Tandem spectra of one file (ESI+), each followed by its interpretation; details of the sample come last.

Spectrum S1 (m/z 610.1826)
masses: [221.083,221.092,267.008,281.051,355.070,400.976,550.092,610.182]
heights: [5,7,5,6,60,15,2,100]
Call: Reads as siloxane background ion. RT = 456 s

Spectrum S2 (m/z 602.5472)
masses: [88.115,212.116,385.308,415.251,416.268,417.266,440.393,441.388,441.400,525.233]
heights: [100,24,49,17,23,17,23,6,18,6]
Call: The ion is C37H73NNaO3+. Another ion of the same compound would help confirm this. RT = 464 s

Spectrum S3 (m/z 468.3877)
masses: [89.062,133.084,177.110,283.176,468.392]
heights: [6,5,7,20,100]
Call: Ion C24H54NO7+, likely [M+NH4]+ of C24H50O7; structure open. Likely class: Organooxygen compounds. RT = 474 s.
Structure candidates for C24H50O7 [M+NH4]+, most likely first: Hexaethylene glycol monododecyl ether, CCCCCCCCCCCCOCCOCCOCCOCCOCCOCCO (47%) | not listed (53%)
Peak assignments: 283.176 C12H27O7+ (C12H27N lost) | 468.392 C24H54NO7+ (precursor)

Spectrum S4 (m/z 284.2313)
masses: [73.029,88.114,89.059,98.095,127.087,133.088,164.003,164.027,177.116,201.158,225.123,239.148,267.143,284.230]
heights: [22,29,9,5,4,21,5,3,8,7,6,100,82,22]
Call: Low-mass fragments fit 89.059 C4H9O2+, 73.029 C3H5O2+. No confident formula. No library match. RT = 478 s

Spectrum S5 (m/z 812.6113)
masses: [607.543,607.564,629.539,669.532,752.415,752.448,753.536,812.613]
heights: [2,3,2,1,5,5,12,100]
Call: Tentative composition C44H88NNaO8P+. RT = 480 s.
Peak assignments: 753.536 C41H79NaO8P+ (C3H9N lost) | 812.613 C44H88NNaO8P+ (precursor)

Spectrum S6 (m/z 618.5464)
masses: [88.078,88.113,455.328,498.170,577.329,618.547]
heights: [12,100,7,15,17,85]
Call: Low-mass fragments fit 88.113 C5H14N+. Tentative formulas, best first: C39H72NO4+ (41% of fragment height). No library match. RT = 490 s

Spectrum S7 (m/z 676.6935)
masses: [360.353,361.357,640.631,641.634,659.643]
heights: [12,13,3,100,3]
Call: Reads as inorganic or metal-containing ion. RT = 549 s

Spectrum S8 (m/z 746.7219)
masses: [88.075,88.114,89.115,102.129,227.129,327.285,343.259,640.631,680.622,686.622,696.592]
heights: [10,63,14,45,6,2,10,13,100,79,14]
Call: Low-mass fragments fit 102.129 C6H16N+, 88.075 C4H10NO+. No confident formula. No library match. RT = 557 s

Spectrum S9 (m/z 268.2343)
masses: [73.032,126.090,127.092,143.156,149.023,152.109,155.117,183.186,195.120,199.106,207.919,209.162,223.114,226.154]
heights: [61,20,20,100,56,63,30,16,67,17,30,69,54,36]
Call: Precursor loses C3H9N to 209.162. No confident formula. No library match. RT = 572 s

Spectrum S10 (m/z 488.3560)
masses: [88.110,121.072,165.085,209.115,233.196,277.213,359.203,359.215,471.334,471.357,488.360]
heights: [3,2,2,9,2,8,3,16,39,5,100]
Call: Tentative composition C26H50NO7+. The call may need more than this one scan. RT = 575 s.
Structure candidates for C26H46O7 [M+NH4]+, most likely first: CC(C)(C)CC(C)(C)c1ccc(OCCOCCOCCOCCOCCOCCO)cc1 (40%) | not listed (60%)
Peak assignments: 471.334 C26H47O7+ (NH3 lost) | 488.360 C26H50NO7+ (precursor)

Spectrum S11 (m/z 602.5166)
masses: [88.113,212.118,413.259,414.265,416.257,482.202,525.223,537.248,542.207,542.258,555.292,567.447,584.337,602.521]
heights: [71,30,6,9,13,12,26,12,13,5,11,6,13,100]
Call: Low-mass fragments fit 88.113 C5H14N+. No confident formula. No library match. RT = 584 s

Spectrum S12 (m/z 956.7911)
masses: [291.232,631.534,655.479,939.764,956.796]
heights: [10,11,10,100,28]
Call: Ion C59H106NO8+, likely [M+NH4]+ of C59H102O8; structure open. RT = 614 s.
Peak assignments: 291.232 C19H31O2+ | 631.534 C40H71O5+ | 939.764 C59H103O8+ (NH3 lost) | 956.796 C59H106NO8+ (precursor)

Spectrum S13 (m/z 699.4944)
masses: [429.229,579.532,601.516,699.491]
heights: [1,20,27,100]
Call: Ion C37H73NaO8P+, likely [M+Na]+ of C37H73O8P; structure open. Likely class: Glycerophospholipids. RT = 678 s.
Peak assignments: 579.532 C35H72NaO4+ (C2HO4P lost) | 601.516 C37H70NaO4+ (H3PO4 lost) | 699.491 C37H73NaO8P+ (precursor)

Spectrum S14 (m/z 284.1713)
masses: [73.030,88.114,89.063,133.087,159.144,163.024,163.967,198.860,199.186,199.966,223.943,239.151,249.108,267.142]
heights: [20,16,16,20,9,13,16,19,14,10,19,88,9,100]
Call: Precursor loses CH3NO to 239.151. Tentative formulas, best first: C11H26NO7+ (24% of fragment height). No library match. RT = 724 s

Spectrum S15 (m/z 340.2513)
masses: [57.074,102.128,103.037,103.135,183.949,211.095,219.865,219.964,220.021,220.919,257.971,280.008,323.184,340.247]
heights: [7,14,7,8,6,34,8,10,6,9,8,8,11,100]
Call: Low-mass fragments fit 102.128 C6H16N+. No confident formula. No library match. RT = 726 s

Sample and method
Method: QTOF positive mode
Material: lipid standards
Run type: standard
Title: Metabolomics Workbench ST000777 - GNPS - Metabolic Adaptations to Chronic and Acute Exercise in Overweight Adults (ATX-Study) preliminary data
